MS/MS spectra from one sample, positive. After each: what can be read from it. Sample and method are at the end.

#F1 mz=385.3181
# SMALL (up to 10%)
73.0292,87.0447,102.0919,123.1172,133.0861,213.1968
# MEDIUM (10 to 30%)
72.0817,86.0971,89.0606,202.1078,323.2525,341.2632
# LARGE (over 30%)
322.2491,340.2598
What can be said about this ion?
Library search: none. Ranked ion formulas (unconfirmed): C20H41N4O3+ (86% of fragment height). Small ions: 123.1172 C9H15+, 102.0919 C5H12NO+, 89.0606 C4H9O2+, 87.0447 C4H7O2+, 86.0971 C5H12N+, 73.0292 C3H5O2+, 72.0817 C4H10N+. tR 169 s.

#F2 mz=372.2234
# SMALL (up to 10%)
81.0707 [C6H9+],143.0942,202.1073 [C9H16NO4+]
# MEDIUM (10 to 30%)
101.0602 [C5H9O2+],111.0445 [C6H7O2+],123.1172 [C9H15+],129.0551 [C6H9O3+],177.1125 [C8H17O4+],216.1232
# LARGE (over 30%)
73.0292 [C3H5O2+],89.0603 [C4H9O2+],102.0918,133.0862 [C6H13O3+],147.0653 [C6H11O4+]
What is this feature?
Best ion formula, uncertain: C15H34NO9+. This scan alone may not settle the call. tR 170 s.

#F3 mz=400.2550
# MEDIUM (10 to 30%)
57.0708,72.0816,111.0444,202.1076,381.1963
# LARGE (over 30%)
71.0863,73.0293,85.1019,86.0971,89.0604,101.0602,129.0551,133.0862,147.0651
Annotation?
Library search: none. Ranked ion formulas (unconfirmed): C17H38NO9+ (90% of fragment height). Small ions: 101.0602 C5H9O2+, 89.0604 C4H9O2+, 86.0971 C5H12N+, 85.1019 C6H13+, 73.0293 C3H5O2+, 72.0816 C4H10N+, 71.0863 C5H11+, 57.0708 C4H9+. tR 170 s.

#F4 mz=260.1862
# MEDIUM (10 to 30%)
58.0660 [C3H8N+],88.0763 [C4H10NO+],90.0920 [C4H12NO+],194.9406,208.9549,214.1804 [C12H24NO2+ (loss of CH2O2)],225.8864,226.9663,236.9486,237.9085,260.1860 [C13H26NO4+ precursor]
# LARGE (over 30%)
72.0816 [C4H10N+],212.9515,215.1279 [C11H19O4+ (loss of C2H7N)]
Annotation?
Best ion formula, uncertain: C13H26NO4+. tR 170 s.

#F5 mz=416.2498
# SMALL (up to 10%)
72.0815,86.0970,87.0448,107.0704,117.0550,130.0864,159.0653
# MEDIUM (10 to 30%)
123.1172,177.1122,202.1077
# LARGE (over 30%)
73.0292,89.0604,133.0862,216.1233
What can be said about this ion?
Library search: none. Ranked ion formulas (unconfirmed): C17H38NO10+ (90% of fragment height). Small ions: 123.1172 C9H15+, 117.0550 C5H9O3+, 107.0704 C4H11O3+, 89.0604 C4H9O2+, 87.0448 C4H7O2+, 73.0292 C3H5O2+. tR 172 s.

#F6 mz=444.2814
# SMALL (up to 10%)
72.0816,87.0447 [C4H7O2+],91.0580,99.0810 [C6H11O+],107.0707 [C4H11O3+],123.1171 [C9H15+],167.0557 [C5H11O6+],177.1125 [C8H17O4+],202.1084 [C9H16NO4+],359.0283
# MEDIUM (10 to 30%)
86.0970
# LARGE (over 30%)
73.0292 [C3H5O2+],89.0604 [C4H9O2+],133.0862 [C6H13O3+]
Best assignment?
Best ion formula, uncertain: C19H42NO10+. tR 173 s.
Candidates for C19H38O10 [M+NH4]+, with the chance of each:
- CCOC(=O)CCOCCOCCOCCOCCOCCOCCOCCO, p=45%
- other, p=55%

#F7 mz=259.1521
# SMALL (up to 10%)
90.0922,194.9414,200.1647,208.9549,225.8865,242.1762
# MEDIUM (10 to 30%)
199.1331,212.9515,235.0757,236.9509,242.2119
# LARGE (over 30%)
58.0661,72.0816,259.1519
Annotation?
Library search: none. Formula: undetermined. Small ions: 90.0922 C4H12NO+, 72.0816 C4H10N+, 58.0661 C3H8N+. tR 173 s.

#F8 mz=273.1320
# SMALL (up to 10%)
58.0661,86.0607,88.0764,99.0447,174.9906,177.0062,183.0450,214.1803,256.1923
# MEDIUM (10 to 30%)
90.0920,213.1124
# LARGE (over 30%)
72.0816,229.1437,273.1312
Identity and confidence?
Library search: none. Formula: undetermined. Precursor loses CO2 to 229.1437, C2H4O2 to 213.1124. Small ions: 99.0447 C5H7O2+, 90.0920 C4H12NO+, 88.0764 C4H10NO+, 86.0607 C4H8NO+, 72.0816 C4H10N+, 58.0661 C3H8N+. tR 175 s.

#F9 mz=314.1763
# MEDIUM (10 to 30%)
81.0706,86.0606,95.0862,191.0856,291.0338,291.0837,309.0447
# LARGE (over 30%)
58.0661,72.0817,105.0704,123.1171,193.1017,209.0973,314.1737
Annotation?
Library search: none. Ranked ion formulas (unconfirmed): C19H24NO3+ (65% of fragment height). If right, neutral C19H23NO3, [M+H]+. Assuming C19H24NO3+: main product ions: 209.0973 C15H13O+, 193.1017 C15H13+, 123.1171 C9H15+, 105.0704 C8H9+, 95.0862 C7H11+, 86.0606 C4H8NO+, 81.0706 C6H9+, 72.0817 C4H10N+, 58.0661 C3H8N+. tR 176 s.

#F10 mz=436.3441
# SMALL (up to 10%)
71.0864 [C5H11+],72.0815,84.0815,90.0921,127.0865,377.2147
# MEDIUM (10 to 30%)
57.0707 [C4H9+],86.0969,87.0448 [C4H7O2+],104.1075,167.0339 [C8H7O4+]
# LARGE (over 30%)
89.0604,133.0861,149.0238 [C8H5O3+]
What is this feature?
Best ion formula, uncertain: C26H46NO4+. Class: Benzene and substituted derivatives. This scan alone may not settle the call. tR 177 s.

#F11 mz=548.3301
# SMALL (up to 10%)
73.0656,90.0637,101.0604,107.0708 [C4H11O3+],117.0549,130.0866,131.0708,134.0895,177.1127 [C8H17O4+],205.1079
# MEDIUM (10 to 30%)
87.0448 [C4H7O2+]
# LARGE (over 30%)
73.0292 [C3H5O2+],89.0604 [C4H9O2+],133.0862 [C6H13O3+]
Identity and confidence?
Ion C23H50NO13+, likely [M+NH4]+ of C23H46O13; structure open. tR 177 s.
Candidates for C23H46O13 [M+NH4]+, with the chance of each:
- O=C(O)CCOCCOCCOCCOCCOCCOCCOCCOCCOCCOCCO, p=24%
- COC(=O)COCCOCCOCCOCCOCCOCCOCCOCCOCCOCCO, p=19%
- other, p=57%

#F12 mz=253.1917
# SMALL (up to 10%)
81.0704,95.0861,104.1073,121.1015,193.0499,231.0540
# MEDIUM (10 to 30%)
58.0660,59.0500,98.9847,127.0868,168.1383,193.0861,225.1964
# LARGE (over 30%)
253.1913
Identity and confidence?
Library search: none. Formula: undetermined. Small ions: 121.1015 C9H13+, 104.1073 C5H14NO+, 95.0861 C7H11+, 81.0704 C6H9+, 59.0500 C3H7O+, 58.0660 C3H8N+. tR 179 s.

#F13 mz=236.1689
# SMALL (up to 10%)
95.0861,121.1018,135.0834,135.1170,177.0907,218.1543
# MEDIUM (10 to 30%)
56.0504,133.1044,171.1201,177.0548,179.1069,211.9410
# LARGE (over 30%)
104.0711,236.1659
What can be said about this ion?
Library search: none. Ranked ion formulas (unconfirmed): C11H26NO2S+ (62% of fragment height). Small ions: 104.0711 C4H10NO2+. tR 179 s.

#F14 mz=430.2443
# SMALL (up to 10%)
81.0706,84.0814,102.0918,115.0393 [C5H7O3+ from *C(=O)CCC(=O)OC],124.1204,133.0497,176.0920 [C7H14NO4+],217.1265,242.1387 [C12H20NO4+],298.2016,430.2440 [C21H36NO8+ precursor]
# MEDIUM (10 to 30%)
123.1171 [C9H15+],159.0653 [C7H11O4+ from *CCOC(=O)CCC(=O)OC]
# LARGE (over 30%)
216.1231 [C10H18NO4+]
Identity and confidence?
Likely COC(=O)CCC(=O)OCCN1C(C)(C)CC(OC(=O)CCC(=O)OC)CC1(C)C (C21H35NO8, [M+H]+). Class: Carboxylic acids and derivatives. tR 179 s.
Candidates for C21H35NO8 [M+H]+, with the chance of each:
- COC(=O)CCC(=O)OCCN1C(C)(C)CC(OC(=O)CCC(=O)OC)CC1(C)C, p=78%
- other, p=22%

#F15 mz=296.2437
# SMALL (up to 10%)
57.0344 [C3H5O+],60.0533,81.0707,95.0858,99.0811 [C6H11O+],115.0759,117.0704,118.0945,135.1016,253.8804
# MEDIUM (10 to 30%)
175.1333,251.1860 [C12H27O5+ (loss of C2H7N)]
# LARGE (over 30%)
59.0500 [C3H7O+],117.0913 [C6H13O2+]
Best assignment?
Best ion formula, uncertain: C14H34NO5+. tR 181 s.
Candidates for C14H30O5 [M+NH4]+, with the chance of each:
- CCOCC(C)OCC(C)OCC(C)OCC(C)O, p=6%
- 2-[2-[2-(2-ethoxypropoxy)propoxy]propoxy]propan-1-ol, CCOC(C)COC(C)COC(C)COC(C)CO, p=4%
- other, p=90%

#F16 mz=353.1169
# SMALL (up to 10%)
91.0547 [C7H7+],100.0398 [C4H6NO2+],114.0375 [C5H8NS+],146.0635 [C6H12NOS+],161.0466,175.0622
# MEDIUM (10 to 30%)
136.0759 [C8H10NO+],177.1024 [C10H13N2O+],217.0643 [C8H13N2O3S+],263.1215 [C14H19N2OS+ (loss of C2H2O4)],309.1270 [C15H21N2O3S+ (loss of CO2)]
# LARGE (over 30%)
128.0531 [C6H10NS+],160.0428 [C6H10NO2S+],174.0586 [C7H12NO2S+]
What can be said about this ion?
[M+H]+ of C16H20N2O5S; best candidate, uncertain: Benzylpenicilloic acid, CC1(C)SC(C(NC(=O)Cc2ccccc2)C(=O)O)NC1C(=O)O. Class: Carboxylic acids and derivatives. tR 182 s.
Candidates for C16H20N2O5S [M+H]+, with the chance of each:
- Benzylpenicilloic acid, CC1(C)SC(C(NC(=O)Cc2ccccc2)C(=O)O)NC1C(=O)O, p=68%
- CC1(C)C(C(=O)O)N2C(=O)C(NC(=O)Cc3ccccc3)C2[SH]1O, p=7%
- other, p=25%

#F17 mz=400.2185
# SMALL (up to 10%)
71.0864 [C5H11+],72.0816,107.0707 [C4H11O3+],117.0550 [C5H9O3+],129.0548,130.0865,134.0894,147.0654,205.1075,327.2014
# MEDIUM (10 to 30%)
177.1125 [C8H17O4+]
# LARGE (over 30%)
73.0292 [C3H5O2+],89.0603 [C4H9O2+],133.0861 [C6H13O3+]
Annotation?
Best ion formula, uncertain: C16H34NO10+. tR 183 s.
Candidates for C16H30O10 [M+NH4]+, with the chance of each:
- O=C(O)CCOCCOCCOCCOCCOCCOCCC(=O)O, p=38%
- O=COCCOCCOCCOCCOCCOCCOCCOC=O (in silico), p=3%
- other, p=59%

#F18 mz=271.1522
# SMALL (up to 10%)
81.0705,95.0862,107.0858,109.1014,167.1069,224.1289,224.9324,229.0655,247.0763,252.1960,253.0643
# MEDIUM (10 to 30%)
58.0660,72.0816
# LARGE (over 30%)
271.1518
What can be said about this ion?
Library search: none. Formula: undetermined. Small ions: 109.1014 C8H13+, 107.0858 C8H11+, 95.0862 C7H11+, 81.0705 C6H9+, 72.0816 C4H10N+, 58.0660 C3H8N+. tR 183 s.

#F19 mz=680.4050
# SMALL (up to 10%)
70.0660,81.0705 [C6H9+],86.0971,107.0707 [C4H11O3+],120.0811,130.0866,131.0706 [C6H11O3+],143.1065 [C8H15O2+]
# MEDIUM (10 to 30%)
73.0292 [C3H5O2+],87.0448 [C4H7O2+],99.0810 [C6H11O+],177.1124 [C8H17O4+]
# LARGE (over 30%)
89.0603 [C4H9O2+],133.0861 [C6H13O3+]
What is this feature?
Ion C29H62NO16+, likely [M+NH4]+ of C29H58O16; structure open. Class: Carboxylic acids and derivatives. tR 183 s.
Candidates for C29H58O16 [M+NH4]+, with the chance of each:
- O=C(O)CCOCCOCCOCCOCCOCCOCCOCCOCCOCCOCCOCCOCCOCCO, p=21%
- COC(=O)COCCOCCOCCOCCOCCOCCOCCOCCOCCOCCOCCOCCOCCO, p=11%
- O=COCCOCCOCCOCCOCCOCCOCCOCCOCCOCCOCCOCCOCCOCCO (in silico), p=4%
- other, p=64%

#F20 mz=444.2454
# SMALL (up to 10%)
74.0325,87.0447,90.0636,107.0708,117.0549 [C5H9O3+],130.0865,134.0893,177.1125 [C8H17O4+],205.1071
# LARGE (over 30%)
73.0292 [C3H5O2+],89.0603 [C4H9O2+],133.0862 [C6H13O3+]
What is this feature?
Ion C18H38NO11+, likely [M+NH4]+ of C18H34O11; structure open. Class: Carboxylic acids and derivatives. tR 184 s.
Candidates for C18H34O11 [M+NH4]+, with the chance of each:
- O=C(O)CCOCCOCCOCCOCCOCCOCCOCCC(=O)O, p=15%
- O=COCCOCCOCCOCCOCCOCCOCCOCCOC=O (in silico), p=14%
- other, p=71%

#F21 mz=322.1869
# MEDIUM (10 to 30%)
69.0342 [C4H5O+],173.0805
# LARGE (over 30%)
72.0815,81.0707 [C6H9+],87.0447 [C4H7O2+],95.0861 [C7H11+],102.0918,105.0550 [C4H9O3+],123.1170 [C9H15+],149.0184,155.0698,193.1382,202.1074 [C9H16NO4+],299.0617
Which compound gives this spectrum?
Best ion formula, uncertain: C14H28NO7+. The call may need more than this one scan. tR 184 s.

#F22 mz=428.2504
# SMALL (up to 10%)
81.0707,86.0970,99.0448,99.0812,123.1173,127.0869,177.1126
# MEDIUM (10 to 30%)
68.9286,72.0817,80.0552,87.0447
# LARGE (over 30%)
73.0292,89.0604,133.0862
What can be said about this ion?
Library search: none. Ranked ion formulas (unconfirmed): C18H38NO10+ (83% of fragment height). Small ions: 89.0604 C4H9O2+, 87.0447 C4H7O2+, 73.0292 C3H5O2+, 72.0817 C4H10N+. tR 185 s.

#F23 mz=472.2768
# SMALL (up to 10%)
72.0815 [C4H10N+],74.0324,86.0609,98.1092,117.0550,117.0700 [C9H9+],127.0865 [C6H11N2O+],301.0965,449.0057
# MEDIUM (10 to 30%)
86.0970 [C5H12N+],87.0448 [C4H7O2+]
# LARGE (over 30%)
73.0292 [C3H5O2+],89.0603 [C4H9O2+],133.0862 [C6H13O3+]
What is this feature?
Best ion formula, uncertain: C21H38N5O7+. The call may need more than this one scan. tR 185 s.

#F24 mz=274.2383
# SMALL (up to 10%)
58.0659 [C3H8N+],111.0809 [C7H11O+],113.0601 [C6H9O2+],193.1225,213.1117,221.1165,239.1275,258.1496
# MEDIUM (10 to 30%)
90.0919 [C4H12NO+],213.1479,229.1433,229.1797 [C13H25O3+ (loss of C2H7N)],274.2386 [C15H32NO3+ precursor]
# LARGE (over 30%)
72.0816 [C4H10N+]
Which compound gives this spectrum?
Best ion formula, uncertain: C15H32NO3+. tR 187 s.

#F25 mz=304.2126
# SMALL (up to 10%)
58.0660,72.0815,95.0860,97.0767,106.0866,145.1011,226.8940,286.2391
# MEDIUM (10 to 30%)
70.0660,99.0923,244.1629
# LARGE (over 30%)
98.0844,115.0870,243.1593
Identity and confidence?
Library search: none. Formula: undetermined. Small ions: 115.0870 C5H11N2O+, 99.0923 C5H11N2+, 97.0767 C5H9N2+, 70.0660 C4H8N+. tR 187 s.

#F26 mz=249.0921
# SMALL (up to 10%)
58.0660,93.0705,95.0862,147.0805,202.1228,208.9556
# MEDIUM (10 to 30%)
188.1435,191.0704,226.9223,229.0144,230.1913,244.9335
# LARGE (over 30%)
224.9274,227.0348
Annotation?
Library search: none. Formula: undetermined. Small ions: 95.0862 C7H11+, 93.0705 C7H9+, 58.0660 C3H8N+. tR 188 s.

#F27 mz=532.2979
# SMALL (up to 10%)
59.0500,69.0631,90.0637,103.0760 [C5H11O2+],107.0709,117.0549 [C5H9O3+],130.0864,145.1013,177.1122 [C8H17O4+],205.1079
# MEDIUM (10 to 30%)
87.0447 [C4H7O2+]
# LARGE (over 30%)
73.0292 [C3H5O2+],89.0603 [C4H9O2+],133.0862 [C6H13O3+]
Identity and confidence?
Best ion formula, uncertain: C22H46NO13+. Class: Carboxylic acids and derivatives. This scan alone may not settle the call. tR 188 s.
Candidates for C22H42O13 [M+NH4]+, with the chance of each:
- O=C(O)CCOCCOCCOCCOCCOCCOCCOCCOCCOCCC(=O)O, p=11%
- O=COCCOCCOCCOCCOCCOCCOCCOCCOCCOCCOC=O (in silico), p=6%
- other, p=83%

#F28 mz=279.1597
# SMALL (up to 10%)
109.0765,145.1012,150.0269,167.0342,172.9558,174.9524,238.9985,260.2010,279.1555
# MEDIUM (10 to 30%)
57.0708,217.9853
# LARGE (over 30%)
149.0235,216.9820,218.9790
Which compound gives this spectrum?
Ion C16H23O4+, likely [M+H]+ of C16H22O4; structure open. Some main peaks are unassigned, so the spectrum may be mixed. tR 189 s.

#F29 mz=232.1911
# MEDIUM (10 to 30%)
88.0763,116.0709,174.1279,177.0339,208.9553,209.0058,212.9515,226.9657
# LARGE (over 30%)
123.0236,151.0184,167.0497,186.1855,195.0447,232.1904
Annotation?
Ion formula C12H26NO3+; adduct and structure open. This scan alone may not settle the call. Some main peaks are unassigned, so the spectrum may be mixed. tR 191 s.

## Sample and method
Organism or sample type: Mus musculus
Acquired on: Q Exactive Plus
Material: cells
Strain: Neuro-2a
Treatment: acetamiprid
Project: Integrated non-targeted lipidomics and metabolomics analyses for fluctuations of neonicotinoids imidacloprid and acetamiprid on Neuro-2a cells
Keywords: imidacloprid, acetamiprid, Neuro-2a cells, lipidomics, metabolomics
